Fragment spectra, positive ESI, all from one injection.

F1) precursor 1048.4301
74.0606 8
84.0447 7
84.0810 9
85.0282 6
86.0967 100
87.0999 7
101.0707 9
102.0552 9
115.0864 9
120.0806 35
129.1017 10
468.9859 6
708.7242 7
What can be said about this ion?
Low-mass fragments fit 120.0806 C8H10N+, 115.0864 C5H11N2O+, 102.0552 C4H8NO2+, 101.0707 C4H9N2O+, 86.0967 C5H12N+, 85.0282 C4H5O2+, 84.0810 C5H10N+, 84.0447 C4H6NO+, 74.0606 C3H8NO+. No confident formula. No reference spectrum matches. RT = 629 s

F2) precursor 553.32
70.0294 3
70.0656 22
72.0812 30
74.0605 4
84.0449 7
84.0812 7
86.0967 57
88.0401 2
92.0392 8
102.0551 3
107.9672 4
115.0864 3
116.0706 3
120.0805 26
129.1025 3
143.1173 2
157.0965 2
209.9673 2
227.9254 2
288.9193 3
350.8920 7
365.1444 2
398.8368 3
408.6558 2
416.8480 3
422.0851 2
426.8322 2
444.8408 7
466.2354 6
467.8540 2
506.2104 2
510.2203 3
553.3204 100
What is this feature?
Low-mass fragments fit 120.0805 C8H10N+, 86.0967 C5H12N+, 84.0812 C5H10N+, 84.0449 C4H6NO+, 74.0605 C3H8NO+, 72.0812 C4H10N+, 70.0656 C4H8N+, 70.0294 C3H4NO+. No confident formula. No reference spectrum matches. RT = 630 s

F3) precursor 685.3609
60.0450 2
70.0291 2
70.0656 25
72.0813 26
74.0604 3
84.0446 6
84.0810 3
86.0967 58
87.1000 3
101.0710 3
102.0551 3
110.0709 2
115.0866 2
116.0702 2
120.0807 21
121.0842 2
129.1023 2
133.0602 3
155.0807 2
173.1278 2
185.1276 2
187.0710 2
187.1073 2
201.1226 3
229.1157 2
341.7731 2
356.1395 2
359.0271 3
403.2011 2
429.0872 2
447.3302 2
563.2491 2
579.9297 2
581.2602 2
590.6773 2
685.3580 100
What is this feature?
Low-mass fragments fit 120.0807 C8H10N+, 102.0551 C4H8NO2+, 86.0967 C5H12N+, 84.0810 C5H10N+, 84.0446 C4H6NO+, 74.0604 C3H8NO+, 72.0813 C4H10N+, 70.0656 C4H8N+. No confident formula. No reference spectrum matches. RT = 627 s

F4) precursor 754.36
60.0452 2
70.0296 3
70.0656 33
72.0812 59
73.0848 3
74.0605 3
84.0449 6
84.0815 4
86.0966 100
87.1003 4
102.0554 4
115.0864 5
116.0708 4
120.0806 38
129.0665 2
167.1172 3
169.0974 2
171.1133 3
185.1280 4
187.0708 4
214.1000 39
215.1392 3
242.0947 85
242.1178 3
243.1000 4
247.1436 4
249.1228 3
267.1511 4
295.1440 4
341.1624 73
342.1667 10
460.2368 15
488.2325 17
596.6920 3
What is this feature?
Low-mass fragments fit 120.0806 C8H10N+, 115.0864 C5H11N2O+, 86.0966 C5H12N+, 84.0449 C4H6NO+, 72.0812 C4H10N+, 70.0656 C4H8N+. No confident formula. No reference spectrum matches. RT = 639 s

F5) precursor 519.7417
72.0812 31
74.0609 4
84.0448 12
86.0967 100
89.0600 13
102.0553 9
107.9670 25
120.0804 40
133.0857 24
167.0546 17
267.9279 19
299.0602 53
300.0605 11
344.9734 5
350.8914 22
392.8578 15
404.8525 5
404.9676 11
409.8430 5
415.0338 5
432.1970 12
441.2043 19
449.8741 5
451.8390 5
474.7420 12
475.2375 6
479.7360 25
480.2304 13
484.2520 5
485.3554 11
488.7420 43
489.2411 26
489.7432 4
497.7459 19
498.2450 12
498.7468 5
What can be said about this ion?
Low-mass fragments fit 120.0804 C8H10N+, 102.0553 C4H8NO2+, 89.0600 C4H9O2+, 86.0967 C5H12N+, 84.0448 C4H6NO+, 72.0812 C4H10N+. No confident formula. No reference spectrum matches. RT = 640 s

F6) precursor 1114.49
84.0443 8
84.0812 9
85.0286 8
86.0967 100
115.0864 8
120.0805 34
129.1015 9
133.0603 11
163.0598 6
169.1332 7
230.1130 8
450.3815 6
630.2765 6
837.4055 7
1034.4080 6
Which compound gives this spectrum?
Low-mass fragments fit 120.0805 C8H10N+, 115.0864 C5H11N2O+, 86.0967 C5H12N+, 85.0286 C4H5O2+, 84.0812 C5H10N+, 84.0443 C4H6NO+. No confident formula. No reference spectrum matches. RT = 628 s

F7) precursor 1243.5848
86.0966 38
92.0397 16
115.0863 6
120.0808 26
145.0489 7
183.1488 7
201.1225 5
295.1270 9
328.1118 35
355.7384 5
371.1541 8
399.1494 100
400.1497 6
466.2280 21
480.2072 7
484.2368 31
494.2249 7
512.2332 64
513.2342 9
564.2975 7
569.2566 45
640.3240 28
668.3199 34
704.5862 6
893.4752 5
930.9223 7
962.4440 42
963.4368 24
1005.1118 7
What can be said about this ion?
Low-mass fragments fit 120.0808 C8H10N+, 115.0863 C5H11N2O+, 86.0966 C5H12N+. No confident formula. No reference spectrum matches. RT = 636 s

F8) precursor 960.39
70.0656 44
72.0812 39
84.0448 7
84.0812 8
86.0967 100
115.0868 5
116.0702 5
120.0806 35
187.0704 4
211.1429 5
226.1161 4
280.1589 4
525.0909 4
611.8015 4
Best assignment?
Low-mass fragments fit 120.0806 C8H10N+, 115.0868 C5H11N2O+, 86.0967 C5H12N+, 84.0812 C5H10N+, 84.0448 C4H6NO+, 72.0812 C4H10N+, 70.0656 C4H8N+. No confident formula. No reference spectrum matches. RT = 643 s

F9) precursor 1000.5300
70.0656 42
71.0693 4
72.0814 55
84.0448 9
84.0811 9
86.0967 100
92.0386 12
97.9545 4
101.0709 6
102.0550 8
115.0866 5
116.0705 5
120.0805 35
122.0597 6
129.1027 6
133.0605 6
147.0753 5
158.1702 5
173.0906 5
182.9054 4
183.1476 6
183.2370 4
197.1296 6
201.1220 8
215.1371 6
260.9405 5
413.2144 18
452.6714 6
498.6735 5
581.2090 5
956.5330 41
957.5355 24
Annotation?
Low-mass fragments fit 129.1027 C6H13N2O+, 120.0805 C8H10N+, 115.0866 C5H11N2O+, 102.0550 C4H8NO2+, 101.0709 C4H9N2O+, 86.0967 C5H12N+, 84.0811 C5H10N+, 84.0448 C4H6NO+, 72.0814 C4H10N+, 70.0656 C4H8N+. No confident formula. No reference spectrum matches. RT = 640 s

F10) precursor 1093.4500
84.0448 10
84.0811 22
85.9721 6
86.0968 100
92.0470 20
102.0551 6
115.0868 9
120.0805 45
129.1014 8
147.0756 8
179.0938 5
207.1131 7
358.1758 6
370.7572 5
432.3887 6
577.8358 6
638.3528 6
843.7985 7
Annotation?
Low-mass fragments fit 120.0805 C8H10N+, 115.0868 C5H11N2O+, 102.0551 C4H8NO2+, 86.0968 C5H12N+, 84.0811 C5H10N+, 84.0448 C4H6NO+. No confident formula. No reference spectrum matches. RT = 637 s

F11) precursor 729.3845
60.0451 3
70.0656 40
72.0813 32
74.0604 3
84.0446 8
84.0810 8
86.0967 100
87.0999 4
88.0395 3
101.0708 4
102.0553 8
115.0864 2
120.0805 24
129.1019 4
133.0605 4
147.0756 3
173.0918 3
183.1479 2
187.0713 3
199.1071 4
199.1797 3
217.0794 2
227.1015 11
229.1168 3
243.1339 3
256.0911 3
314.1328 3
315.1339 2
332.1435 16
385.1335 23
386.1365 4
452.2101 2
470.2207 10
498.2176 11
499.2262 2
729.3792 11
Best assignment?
Low-mass fragments fit 120.0805 C8H10N+, 102.0553 C4H8NO2+, 86.0967 C5H12N+, 84.0810 C5H10N+, 84.0446 C4H6NO+, 72.0813 C4H10N+, 70.0656 C4H8N+. No confident formula. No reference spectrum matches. RT = 636 s

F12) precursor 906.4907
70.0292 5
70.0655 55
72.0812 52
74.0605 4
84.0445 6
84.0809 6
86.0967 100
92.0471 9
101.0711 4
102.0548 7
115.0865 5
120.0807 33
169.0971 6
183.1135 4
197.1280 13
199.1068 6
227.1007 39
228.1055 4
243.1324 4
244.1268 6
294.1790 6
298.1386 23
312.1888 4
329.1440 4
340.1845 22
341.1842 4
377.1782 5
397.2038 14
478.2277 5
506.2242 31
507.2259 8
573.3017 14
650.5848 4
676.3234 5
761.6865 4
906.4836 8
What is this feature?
Low-mass fragments fit 120.0807 C8H10N+, 115.0865 C5H11N2O+, 102.0548 C4H8NO2+, 86.0967 C5H12N+, 84.0809 C5H10N+, 84.0445 C4H6NO+, 72.0812 C4H10N+, 70.0655 C4H8N+. No confident formula. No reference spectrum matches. RT = 642 s

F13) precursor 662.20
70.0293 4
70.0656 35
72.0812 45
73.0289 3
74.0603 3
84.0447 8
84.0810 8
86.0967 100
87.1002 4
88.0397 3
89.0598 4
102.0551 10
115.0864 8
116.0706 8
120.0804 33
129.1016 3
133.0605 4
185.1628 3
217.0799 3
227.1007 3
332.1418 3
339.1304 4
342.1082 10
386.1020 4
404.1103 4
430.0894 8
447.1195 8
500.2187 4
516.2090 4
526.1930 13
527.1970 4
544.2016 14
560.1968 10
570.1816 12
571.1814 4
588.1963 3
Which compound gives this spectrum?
Low-mass fragments fit 120.0804 C8H10N+, 116.0706 C5H10NO2+, 115.0864 C5H11N2O+, 102.0551 C4H8NO2+, 86.0967 C5H12N+, 84.0810 C5H10N+, 84.0447 C4H6NO+, 72.0812 C4H10N+, 70.0656 C4H8N+. No confident formula. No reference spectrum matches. RT = 627 s

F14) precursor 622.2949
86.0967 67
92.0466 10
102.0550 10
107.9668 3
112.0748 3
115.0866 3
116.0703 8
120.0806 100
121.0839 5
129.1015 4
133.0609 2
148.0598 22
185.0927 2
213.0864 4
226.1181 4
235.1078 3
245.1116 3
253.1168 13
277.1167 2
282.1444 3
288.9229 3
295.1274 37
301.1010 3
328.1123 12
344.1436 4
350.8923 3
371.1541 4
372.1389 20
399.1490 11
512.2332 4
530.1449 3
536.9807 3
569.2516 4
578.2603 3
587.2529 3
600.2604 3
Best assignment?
Low-mass fragments fit 120.0806 C8H10N+, 116.0703 C5H10NO2+, 102.0550 C4H8NO2+, 86.0967 C5H12N+. No confident formula. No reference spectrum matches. RT = 641 s

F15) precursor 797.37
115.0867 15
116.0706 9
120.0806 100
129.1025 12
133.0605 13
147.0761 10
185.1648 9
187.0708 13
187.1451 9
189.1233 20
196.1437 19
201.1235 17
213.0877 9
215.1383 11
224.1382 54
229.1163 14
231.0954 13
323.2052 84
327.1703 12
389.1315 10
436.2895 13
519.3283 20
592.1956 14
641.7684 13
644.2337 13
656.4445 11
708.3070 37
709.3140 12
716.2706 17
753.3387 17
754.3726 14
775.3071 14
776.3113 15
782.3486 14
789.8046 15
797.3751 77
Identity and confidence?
Low-mass fragments fit 147.0761 C5H11N2O3+, 129.1025 C6H13N2O+, 120.0806 C8H10N+, 116.0706 C5H10NO2+, 115.0867 C5H11N2O+. No confident formula. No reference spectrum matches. RT = 641 s

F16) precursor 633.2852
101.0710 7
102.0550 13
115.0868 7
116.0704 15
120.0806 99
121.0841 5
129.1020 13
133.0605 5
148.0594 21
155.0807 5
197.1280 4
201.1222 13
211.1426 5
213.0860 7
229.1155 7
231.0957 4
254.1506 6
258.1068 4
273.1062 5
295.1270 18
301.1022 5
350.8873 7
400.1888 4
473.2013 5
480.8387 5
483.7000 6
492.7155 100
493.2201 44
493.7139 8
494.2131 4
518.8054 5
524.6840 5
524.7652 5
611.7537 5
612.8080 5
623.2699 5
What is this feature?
Low-mass fragments fit 120.0806 C8H10N+, 116.0704 C5H10NO2+, 115.0868 C5H11N2O+, 102.0550 C4H8NO2+, 101.0710 C4H9N2O+. No confident formula. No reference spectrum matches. RT = 636 s

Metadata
Organism or sample type: Nostoc punctiforme
Mass spectrometer: Q Exactive
Preparation in this study: Colonies and surrounding agar extracted; analysed by UPLC-MS on a Q Exactive.
Run details: genotype: wild type; extract: agar surrounding colonies; strain: ATCC 29133 (PCC 73102)
Data set: Nostoc punctiforme ATCC 29133
Repository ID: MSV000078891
